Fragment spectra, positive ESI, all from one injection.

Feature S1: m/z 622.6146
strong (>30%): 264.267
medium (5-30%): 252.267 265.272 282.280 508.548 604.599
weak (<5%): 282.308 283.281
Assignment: C40H80NO3+; most likely C40H79NO3 as [M+H]+. No structure assigned. Likely class: Sphingolipids. This scan alone may not settle the call. Retention time: 10.6 min.
Peak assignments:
604.599 = C40H78NO2+
282.280 = C18H36NO+
264.267 = C18H34N+
252.267 = C17H34N+

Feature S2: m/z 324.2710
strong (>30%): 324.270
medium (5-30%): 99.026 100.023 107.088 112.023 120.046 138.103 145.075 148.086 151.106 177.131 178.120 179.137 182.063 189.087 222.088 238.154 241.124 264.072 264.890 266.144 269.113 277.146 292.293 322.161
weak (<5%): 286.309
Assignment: Formula: undetermined. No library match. Retention time: 10.6 min.

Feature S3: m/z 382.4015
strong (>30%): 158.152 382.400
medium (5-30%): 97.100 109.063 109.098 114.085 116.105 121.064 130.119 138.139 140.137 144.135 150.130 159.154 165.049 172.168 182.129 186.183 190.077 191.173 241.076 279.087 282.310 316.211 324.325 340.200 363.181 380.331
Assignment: Best ion formula, uncertain: C25H52NO+. This scan alone may not settle the call. Some main peaks are unassigned, so the spectrum may be mixed. Retention time: 10.6 min.

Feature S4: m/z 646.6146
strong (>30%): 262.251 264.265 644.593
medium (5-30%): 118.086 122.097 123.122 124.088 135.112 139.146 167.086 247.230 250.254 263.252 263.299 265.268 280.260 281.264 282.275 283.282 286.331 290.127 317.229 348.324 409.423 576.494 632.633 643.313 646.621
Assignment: Best ion formula, uncertain: C42H80NO3+. This scan alone may not settle the call. Some main peaks are unassigned, so the spectrum may be mixed. Retention time: 10.9 min.

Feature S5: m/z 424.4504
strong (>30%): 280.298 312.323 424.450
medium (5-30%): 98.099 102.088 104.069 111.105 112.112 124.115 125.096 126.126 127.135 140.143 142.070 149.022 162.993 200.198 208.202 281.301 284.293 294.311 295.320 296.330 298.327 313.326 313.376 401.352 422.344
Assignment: Best ion formula, uncertain: C28H58NO+. This scan alone may not settle the call. Retention time: 11.2 min.

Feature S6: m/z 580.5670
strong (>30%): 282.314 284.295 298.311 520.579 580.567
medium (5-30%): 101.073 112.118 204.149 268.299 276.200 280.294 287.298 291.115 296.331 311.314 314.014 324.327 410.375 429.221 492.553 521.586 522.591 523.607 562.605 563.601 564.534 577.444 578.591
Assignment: Candidate ion formulas, none certain: C37H74NO3+ (49% of fragment height). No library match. Retention time: 11.2 min.

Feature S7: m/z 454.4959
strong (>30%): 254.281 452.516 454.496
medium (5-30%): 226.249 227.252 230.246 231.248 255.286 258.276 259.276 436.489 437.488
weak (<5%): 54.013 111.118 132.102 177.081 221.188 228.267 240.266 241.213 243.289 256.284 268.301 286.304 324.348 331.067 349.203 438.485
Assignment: The ion is C30H64NO+. This scan alone may not settle the call. Some main peaks are unassigned, so the spectrum may be mixed. Retention time: 11.3 min.

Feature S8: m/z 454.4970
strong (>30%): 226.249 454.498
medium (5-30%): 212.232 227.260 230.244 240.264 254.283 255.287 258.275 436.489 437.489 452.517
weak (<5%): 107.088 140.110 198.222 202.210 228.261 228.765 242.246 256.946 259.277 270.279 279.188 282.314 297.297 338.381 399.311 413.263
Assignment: The ion is C30H64NO+. This scan alone may not settle the call. Retention time: 11.3 min.

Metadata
Sample origin: Homo sapiens
Instrument: maXis
Study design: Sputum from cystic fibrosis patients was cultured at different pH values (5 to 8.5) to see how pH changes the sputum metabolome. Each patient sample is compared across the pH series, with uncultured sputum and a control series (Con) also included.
Clinical group: cystic fibrosis
Material: cystic fibrosis sputum
Dose: pH 6.5
Treatment: culture in medium at set pH
Dataset: WinCF pH Experiment Dec 2015
Keywords: Cystic Fibrosis
Accession: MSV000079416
